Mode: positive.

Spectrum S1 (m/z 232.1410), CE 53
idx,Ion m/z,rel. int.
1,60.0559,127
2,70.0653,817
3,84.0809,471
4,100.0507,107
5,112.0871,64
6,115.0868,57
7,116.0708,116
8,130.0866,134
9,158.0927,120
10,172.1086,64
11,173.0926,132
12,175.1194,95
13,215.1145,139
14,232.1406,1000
Tentatively Gly-Arg, N=C(N)NCCCC(NC(=O)CN)C(=O)O or a related isomer (C8H17N5O3, [M+H]+). Estimated probability 0.63. RT 17.0 min.
Annotated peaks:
  70.0653 C4H8N+ loss of C4H10N4O3
  84.0809 C5H10N+ loss of C3H8N4O3
  100.0507 C3H6N3O+ loss of C5H12N2O2
  112.0871 C5H10N3+ loss of C3H8N2O3
  115.0868 C5H11N2O+ loss of C3H7N3O2
  116.0708 C5H10NO2+ loss of C3H8N4O
  130.0866 C6H12NO2+ loss of C2H6N4O
  158.0927 C6H12N3O2+ loss of C2H6N2O
  172.1086 C7H14N3O2+ loss of CH4N2O
  173.0926 C7H13N2O3+ loss of CH5N3
  175.1194 C6H15N4O2+ loss of C2H3NO
  215.1145 C8H15N4O3+ loss of NH3
  232.1406 precursor
Possible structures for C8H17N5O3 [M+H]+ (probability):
  Gly-Arg, N=C(N)NCCCC(NC(=O)CN)C(=O)O, p=0.63
  Arginylglycine, N=C(N)NCCCC(N)C(=O)NCC(=O)O, p=0.03
  something else, p=0.34

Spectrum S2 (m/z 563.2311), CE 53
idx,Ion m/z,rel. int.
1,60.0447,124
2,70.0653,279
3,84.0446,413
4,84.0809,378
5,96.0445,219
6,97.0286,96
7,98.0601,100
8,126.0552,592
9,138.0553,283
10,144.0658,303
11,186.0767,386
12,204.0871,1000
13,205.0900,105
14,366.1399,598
Tentatively CC(=O)NC1C(OC2OC(CO)C(OC3OC(CO)C(O)C(O)C3O)C(O)C2O)OC(CO)C(O)C1O or a related isomer (C20H35NO16, [M+NH4]+). Class: Organooxygen compounds. Estimated probability 0.51. RT 17.0 min.
Annotated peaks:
  60.0447 C2H6NO+
  70.0653 C4H8N+
  84.0446 C4H6NO+
  84.0809 C5H10N+
  96.0445 C5H6NO+
  97.0286 C5H5O2+
  98.0601 C5H8NO+
  126.0552 C6H8NO2+
  138.0553 C7H8NO2+
  144.0658 C6H10NO3+
  186.0767 C8H12NO4+
  204.0871 C8H14NO5+
  366.1399 C14H24NO10+ loss of C6H15NO6

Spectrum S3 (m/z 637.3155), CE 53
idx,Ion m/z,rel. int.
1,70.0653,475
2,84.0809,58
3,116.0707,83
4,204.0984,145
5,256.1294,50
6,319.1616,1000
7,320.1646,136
Possibly a dimer of the ion at 319.1616. Low-mass fragments fit 116.0707 C5H10NO2+, 84.0809 C5H10N+, 70.0653 C4H8N+. Possible markers: 70.0653 (proline immonium). No formula scored well. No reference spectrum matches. RT 17.0 min.

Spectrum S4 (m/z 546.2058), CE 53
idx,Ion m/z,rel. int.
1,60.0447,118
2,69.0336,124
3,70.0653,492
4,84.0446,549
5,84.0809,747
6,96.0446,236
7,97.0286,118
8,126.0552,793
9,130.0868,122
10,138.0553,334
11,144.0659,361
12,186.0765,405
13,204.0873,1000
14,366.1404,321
Tentative composition C20H36NO16+. Another ion of the same compound would help confirm this. Estimated probability 0.71. RT 17.0 min.
Annotated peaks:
  60.0447 C2H6NO+
  69.0336 C4H5O+
  70.0653 C4H8N+
  84.0446 C4H6NO+
  84.0809 C5H10N+
  96.0446 C5H6NO+
  97.0286 C5H5O2+
  126.0552 C6H8NO2+
  130.0868 C6H12NO2+
  138.0553 C7H8NO2+
  144.0659 C6H10NO3+
  186.0765 C8H12NO4+
  204.0873 C8H14NO5+
  366.1404 C14H24NO10+ loss of C6H12O6

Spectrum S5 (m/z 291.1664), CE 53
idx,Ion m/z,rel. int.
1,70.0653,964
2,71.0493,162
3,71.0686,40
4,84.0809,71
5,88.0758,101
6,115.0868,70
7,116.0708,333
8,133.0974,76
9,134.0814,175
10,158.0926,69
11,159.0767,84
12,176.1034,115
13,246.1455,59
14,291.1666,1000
Ranked ion formulas (unconfirmed): C11H23N4O5+ (97% of fragment height). Top candidate: [M+H]+ of C11H22N4O5. Assuming C11H23N4O5+: main product ions: 246.1455 C10H20N3O4+, 176.1034 C6H14N3O3+, 159.0767 C6H11N2O3+, 158.0926 C6H12N3O2+, 134.0814 C5H12NO3+, 133.0974 C5H13N2O2+, 116.0708 C5H10NO2+, 115.0868 C5H11N2O+, 88.0758 C4H10NO+, 84.0809 C5H10N+, 71.0493 C4H7O+, 70.0653 C4H8N+. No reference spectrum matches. RT 17.0 min.

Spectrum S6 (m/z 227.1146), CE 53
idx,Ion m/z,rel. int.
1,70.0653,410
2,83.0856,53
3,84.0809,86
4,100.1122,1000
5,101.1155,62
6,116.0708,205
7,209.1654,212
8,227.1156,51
Ranked ion formulas (unconfirmed): C9H15N4O3+ (72% of fragment height). Top candidate: [M+H]+ of C9H14N4O3. Assuming C9H15N4O3+: peaks explained: 116.0708 C5H10NO2+, 100.1122 C6H14N+, 84.0809 C5H10N+, 83.0856 C6H11+, 70.0653 C4H8N+. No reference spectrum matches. The spectrum may be mixed. RT 17.0 min.

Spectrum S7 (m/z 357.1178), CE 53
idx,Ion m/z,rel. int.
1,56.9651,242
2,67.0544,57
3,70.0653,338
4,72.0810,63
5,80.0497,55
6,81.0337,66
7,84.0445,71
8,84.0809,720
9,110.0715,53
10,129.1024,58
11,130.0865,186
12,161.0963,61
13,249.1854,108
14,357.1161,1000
Ion C12H22KN4O6+, likely [M+K]+ of C12H22N4O6; structure open. Class: Carboxylic acids and derivatives. Another ion of the same compound would help confirm this. Estimated probability 0.73. The spectrum may be mixed. RT 17.0 min.
Annotated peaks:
  67.0544 C5H7+
  70.0653 C4H8N+
  72.0810 C4H10N+
  80.0497 C5H6N+
  81.0337 C5H5O+
  84.0445 C4H6NO+
  84.0809 C5H10N+
  110.0715 C5H8N3+
  129.1024 C6H13N2O+
  130.0865 C6H12NO2+
  357.1161 precursor

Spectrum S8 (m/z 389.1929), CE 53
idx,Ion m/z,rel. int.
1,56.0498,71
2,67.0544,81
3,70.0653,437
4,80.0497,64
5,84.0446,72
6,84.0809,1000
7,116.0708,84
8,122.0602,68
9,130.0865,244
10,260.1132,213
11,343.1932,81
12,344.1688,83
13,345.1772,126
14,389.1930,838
Low-mass fragments fit 130.0865 C6H12NO2+, 122.0602 C7H8NO+, 116.0708 C5H10NO2+, 84.0809 C5H10N+, 84.0446 C4H6NO+, 80.0497 C5H6N+, 70.0653 C4H8N+, 67.0544 C5H7+, 56.0498 C3H6N+. Possible markers: 84.0809 (lysine or pipecolate immonium), 70.0653 (proline immonium). No formula scored well. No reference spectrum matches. RT 17.0 min.

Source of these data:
Study organism: Mus musculus
Instrument: Thermo Q Exactive Orbitrap
This injection: chromatography: HILIC; Merck SeQuant ZIC-pHILIC (150 x 2.1mm,5um); material: Feces
Title: Human to mouse microbiota transfer model demonstrates disease-modifying effects of the short-chain fatty acid biotherapy modified microbiota
